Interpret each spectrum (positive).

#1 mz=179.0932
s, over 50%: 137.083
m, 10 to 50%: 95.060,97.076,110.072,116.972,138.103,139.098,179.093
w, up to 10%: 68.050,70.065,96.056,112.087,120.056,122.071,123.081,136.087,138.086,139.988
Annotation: Ion C8H11N4O+, likely [M+H]+ of C8H10N4O; structure open. Estimated probability 0.83. tR 426 s.
Peak assignments: 179.093 precursor | 137.083 C6H9N4+ (loss of C2H2O) | 136.087 C7H10N3+ (loss of HNCO) | 122.071 C6H8N3+ (loss of C2H3NO) | 120.056 C6H6N3+ (loss of C2H5NO) | 112.087 C5H10N3+ (loss of C3HNO) | 110.072 C5H8N3+ (loss of C3H3NO) | 97.076 C5H9N2+ (loss of C3H2N2O) | 96.056 C4H6N3+ (loss of C4H5NO) | 95.060 C5H7N2+ (loss of C3H4N2O) | 70.065 C4H8N+ | 68.050 C4H6N+

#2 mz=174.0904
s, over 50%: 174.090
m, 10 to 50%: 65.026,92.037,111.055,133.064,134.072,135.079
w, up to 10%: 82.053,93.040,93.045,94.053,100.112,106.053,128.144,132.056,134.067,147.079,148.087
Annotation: Losses from the precursor: HCN to 147.079. Low-mass fragments fit 134.072 C7H8N3+, 132.056 C7H6N3+, 100.112 C6H14N+. tR 429 s.

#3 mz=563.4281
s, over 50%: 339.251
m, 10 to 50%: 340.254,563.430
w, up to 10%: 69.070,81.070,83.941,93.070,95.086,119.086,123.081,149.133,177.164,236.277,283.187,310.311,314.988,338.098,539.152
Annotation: Low-mass fragments fit 123.081 C8H11O+, 119.086 C9H11+, 95.086 C7H11+, 93.070 C7H9+, 81.070 C6H9+. tR 430 s.

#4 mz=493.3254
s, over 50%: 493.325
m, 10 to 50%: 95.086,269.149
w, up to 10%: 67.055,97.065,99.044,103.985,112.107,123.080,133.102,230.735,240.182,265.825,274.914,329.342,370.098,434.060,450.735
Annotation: Ion formula probably C25H46N2NaO6+. Estimated probability 0.52. tR 431 s.
Peak assignments: 493.325 precursor | 329.342 C21H45O2+ | 269.149 C11H22N2NaO4+ | 133.102 C10H13+ | 123.080 C8H11O+ | 99.044 C5H7O2+ | 97.065 C6H9O+ | 95.086 C7H11+ | 67.055 C5H7+

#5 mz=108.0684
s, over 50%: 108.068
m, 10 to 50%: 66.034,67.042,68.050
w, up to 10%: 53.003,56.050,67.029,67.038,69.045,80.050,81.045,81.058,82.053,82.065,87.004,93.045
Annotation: Losses from the precursor: HCN to 81.058. Low-mass fragments fit 93.045 C5H5N2+, 80.050 C5H6N+, 69.045 C3H5N2+, 68.050 C4H6N+, 67.029 C3H3N2+, 66.034 C4H4N+. tR 434 s.

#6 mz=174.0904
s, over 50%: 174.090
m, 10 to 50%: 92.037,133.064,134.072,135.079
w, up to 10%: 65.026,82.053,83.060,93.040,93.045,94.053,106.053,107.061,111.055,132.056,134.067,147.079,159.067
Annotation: Losses from the precursor: HCN to 147.079. Low-mass fragments fit 159.067 C8H7N4+, 134.072 C7H8N3+, 132.056 C7H6N3+, 107.061 C6H7N2+. tR 440 s.

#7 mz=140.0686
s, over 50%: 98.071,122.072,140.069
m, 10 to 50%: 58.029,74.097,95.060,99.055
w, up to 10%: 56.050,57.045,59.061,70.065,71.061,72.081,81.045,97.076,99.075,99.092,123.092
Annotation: Low-mass fragments fit 99.055 C4H7N2O+, 98.071 C4H8N3+, 95.060 C5H7N2+, 71.061 C3H7N2+, 58.029 C2H4NO+, 56.050 C3H6N+. tR 440 s.

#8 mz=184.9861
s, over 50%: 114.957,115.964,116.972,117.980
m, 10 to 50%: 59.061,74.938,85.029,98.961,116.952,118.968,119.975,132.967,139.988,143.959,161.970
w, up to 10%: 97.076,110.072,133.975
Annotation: Reads as inorganic or metal-containing ion. A better scan would help confirm this. Estimated probability 0.78. tR 444 s.

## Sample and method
Organism: Homo sapiens
Instrument: Q Exactive
Study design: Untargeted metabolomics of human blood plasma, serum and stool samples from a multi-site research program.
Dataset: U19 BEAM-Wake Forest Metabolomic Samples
Tags: Serum, Plasma, Fecal
Accession: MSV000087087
